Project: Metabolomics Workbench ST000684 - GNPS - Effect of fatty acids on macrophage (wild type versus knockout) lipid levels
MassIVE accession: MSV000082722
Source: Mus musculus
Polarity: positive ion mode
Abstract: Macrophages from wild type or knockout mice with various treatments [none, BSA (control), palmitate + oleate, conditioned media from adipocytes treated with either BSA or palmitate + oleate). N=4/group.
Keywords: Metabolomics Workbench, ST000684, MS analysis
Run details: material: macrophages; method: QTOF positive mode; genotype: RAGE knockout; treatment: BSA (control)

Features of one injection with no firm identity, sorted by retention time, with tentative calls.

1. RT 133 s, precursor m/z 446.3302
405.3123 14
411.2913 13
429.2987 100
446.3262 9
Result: Losses from the precursor: H2O + NH3 to 411.2913. Formula candidates: C27H44NO4+ 0.57. Assuming C27H44NO4+: fragment formulas: 429.2987 C27H41O4+, 411.2913 C27H39O3+. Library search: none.

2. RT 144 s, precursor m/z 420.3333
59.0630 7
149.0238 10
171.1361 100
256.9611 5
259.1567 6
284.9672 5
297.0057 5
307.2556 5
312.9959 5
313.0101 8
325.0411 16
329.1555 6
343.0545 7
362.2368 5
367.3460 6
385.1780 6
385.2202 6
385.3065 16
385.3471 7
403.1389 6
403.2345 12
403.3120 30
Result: Ion formula probably C22H46NO6+.

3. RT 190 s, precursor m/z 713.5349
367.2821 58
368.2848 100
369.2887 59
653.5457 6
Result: Formula candidates: C39H73N2O9+ 0.12. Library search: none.

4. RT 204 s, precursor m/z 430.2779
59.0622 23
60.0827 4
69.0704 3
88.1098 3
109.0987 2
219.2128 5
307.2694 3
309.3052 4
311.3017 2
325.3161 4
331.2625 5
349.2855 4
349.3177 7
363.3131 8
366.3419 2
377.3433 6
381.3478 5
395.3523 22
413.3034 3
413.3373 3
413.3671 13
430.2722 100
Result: By mass alone: 69.0704 C5H9+. Formula: undetermined. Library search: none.

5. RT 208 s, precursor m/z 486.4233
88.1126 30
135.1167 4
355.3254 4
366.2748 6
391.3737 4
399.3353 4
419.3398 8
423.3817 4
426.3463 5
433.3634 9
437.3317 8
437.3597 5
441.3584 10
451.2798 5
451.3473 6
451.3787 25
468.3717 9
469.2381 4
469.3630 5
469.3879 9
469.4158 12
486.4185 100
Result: By mass alone: 135.1167 C10H15+, 88.1126 C5H14N+. Formula: undetermined. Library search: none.

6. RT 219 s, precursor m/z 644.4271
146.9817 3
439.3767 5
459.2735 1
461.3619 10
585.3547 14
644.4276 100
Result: Likely formula C32H64NO8P ([M+Na]+, ion C32H64NNaO8P+). Class: Glycerophospholipids.
Assigned peaks: 146.9817 C2H5NaO4P+; 585.3547 C29H55NaO8P+ loss of C3H9N; 644.4276 C32H64NNaO8P+ precursor

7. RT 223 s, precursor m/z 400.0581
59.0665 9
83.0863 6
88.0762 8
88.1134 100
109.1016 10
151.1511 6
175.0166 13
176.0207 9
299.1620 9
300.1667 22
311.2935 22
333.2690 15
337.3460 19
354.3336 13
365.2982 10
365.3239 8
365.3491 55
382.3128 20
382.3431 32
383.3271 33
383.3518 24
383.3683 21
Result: By mass alone: 109.1016 C8H13+, 88.0762 C4H10NO+, 83.0863 C6H11+. Formula: undetermined. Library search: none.

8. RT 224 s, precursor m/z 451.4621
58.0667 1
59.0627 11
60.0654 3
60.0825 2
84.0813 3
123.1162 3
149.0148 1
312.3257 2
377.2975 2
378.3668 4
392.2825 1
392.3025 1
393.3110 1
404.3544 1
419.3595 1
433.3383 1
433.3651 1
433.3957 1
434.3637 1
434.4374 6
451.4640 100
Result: Likely formula C29H58N2O ([M+H]+, ion C29H59N2O+).

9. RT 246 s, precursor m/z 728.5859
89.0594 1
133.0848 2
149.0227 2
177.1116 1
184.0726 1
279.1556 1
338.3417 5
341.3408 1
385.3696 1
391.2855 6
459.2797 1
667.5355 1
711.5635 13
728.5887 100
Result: By mass alone: 89.0594 C4H9O2+. Formula candidates: C42H82NO6S+ 0.08. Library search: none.

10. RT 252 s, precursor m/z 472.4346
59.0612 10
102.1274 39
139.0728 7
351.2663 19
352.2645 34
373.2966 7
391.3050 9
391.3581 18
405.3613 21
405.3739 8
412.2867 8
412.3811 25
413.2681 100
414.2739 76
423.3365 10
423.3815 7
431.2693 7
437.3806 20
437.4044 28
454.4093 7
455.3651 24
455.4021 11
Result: By mass alone: 102.1274 C6H16N+, 59.0612 C2H7N2+. Formula: undetermined. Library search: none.

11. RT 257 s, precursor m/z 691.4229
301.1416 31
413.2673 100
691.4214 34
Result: Ion formula probably C40H60NaO8+. This scan alone may not settle the call.

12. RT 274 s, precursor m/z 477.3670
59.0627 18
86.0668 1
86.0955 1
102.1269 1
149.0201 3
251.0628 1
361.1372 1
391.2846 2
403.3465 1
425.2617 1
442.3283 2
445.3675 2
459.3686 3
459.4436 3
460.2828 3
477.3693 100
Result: Losses from the precursor: H2O + NH3 to 442.3283. By mass alone: 102.1269 C6H16N+, 86.0955 C5H12N+. Formula: undetermined. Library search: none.

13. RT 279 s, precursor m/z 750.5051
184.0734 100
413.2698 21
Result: Likely the lipid PC 34:6 (C42H72NO8P, [M+H]+).
Assigned peaks: 184.0734 C5H15NO4P+; 413.2698 C26H37O4+

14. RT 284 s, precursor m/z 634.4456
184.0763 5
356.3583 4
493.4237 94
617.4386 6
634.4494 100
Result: Ion formula probably C33H65NO8P+. Class: Glycerophospholipids.
Assigned peaks: 184.0763 C12H10NO+; 493.4237 C31H57O4+; 634.4494 C33H65NO8P+ precursor

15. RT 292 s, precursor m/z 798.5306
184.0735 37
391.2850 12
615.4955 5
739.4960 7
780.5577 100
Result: Ion formula probably C41H78NNaO10P+. This ion alone may not settle the call.

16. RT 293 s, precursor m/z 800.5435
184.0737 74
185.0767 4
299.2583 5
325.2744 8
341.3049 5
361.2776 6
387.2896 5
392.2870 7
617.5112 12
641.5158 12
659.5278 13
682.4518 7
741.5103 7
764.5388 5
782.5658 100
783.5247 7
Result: Ion formula probably C43H79NO10P+.
Assigned peaks: 184.0737 C5H15NO4P+; 299.2583 C18H35O3+; 325.2744 C20H37O3+; 341.3049 C21H41O3+; 387.2896 C25H39O3+; 617.5112 C39H69O5+; 659.5278 C41H71O6+; 741.5103 C41H74O9P+ loss of C2H5NO

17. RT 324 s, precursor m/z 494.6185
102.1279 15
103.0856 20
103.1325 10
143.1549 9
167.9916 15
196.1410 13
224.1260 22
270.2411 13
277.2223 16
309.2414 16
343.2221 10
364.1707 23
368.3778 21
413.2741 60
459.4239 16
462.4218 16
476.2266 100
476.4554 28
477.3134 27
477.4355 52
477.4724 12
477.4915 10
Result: By mass alone: 143.1549 C8H19N2+, 103.0856 C4H11N2O+, 102.1279 C6H16N+. Formula: undetermined. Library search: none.

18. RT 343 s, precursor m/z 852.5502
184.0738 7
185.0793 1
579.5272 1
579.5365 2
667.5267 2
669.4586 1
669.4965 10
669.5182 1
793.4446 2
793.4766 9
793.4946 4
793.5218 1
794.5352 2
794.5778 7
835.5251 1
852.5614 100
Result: Losses from the precursor: NH3 to 835.5251, C3H9N to 793.4766. Formula: undetermined. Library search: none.

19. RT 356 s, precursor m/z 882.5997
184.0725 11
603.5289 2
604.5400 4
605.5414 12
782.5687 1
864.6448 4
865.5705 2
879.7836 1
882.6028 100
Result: Ion formula probably C45H87NO13P+. What was isolated is the M+2 isotope of that ion.

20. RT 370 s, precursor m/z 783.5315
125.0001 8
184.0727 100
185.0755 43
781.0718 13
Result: Likely the lipid PC 34:6;O (C42H72NO9P, [M+NH4]+).
Assigned peaks: 125.0001 C2H6O4P+; 184.0727 C5H15NO4P+

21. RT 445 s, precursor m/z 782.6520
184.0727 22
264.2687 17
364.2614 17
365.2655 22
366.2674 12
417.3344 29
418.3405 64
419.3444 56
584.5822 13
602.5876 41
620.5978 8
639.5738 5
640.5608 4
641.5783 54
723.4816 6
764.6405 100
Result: Losses from the precursor: H2O to 764.6405, C6H12O6 to 602.5876. Formula: undetermined. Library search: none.

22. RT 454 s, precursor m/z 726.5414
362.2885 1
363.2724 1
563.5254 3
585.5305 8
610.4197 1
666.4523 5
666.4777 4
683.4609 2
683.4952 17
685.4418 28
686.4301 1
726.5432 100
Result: Ion formula probably C39H78NNaO7P+.
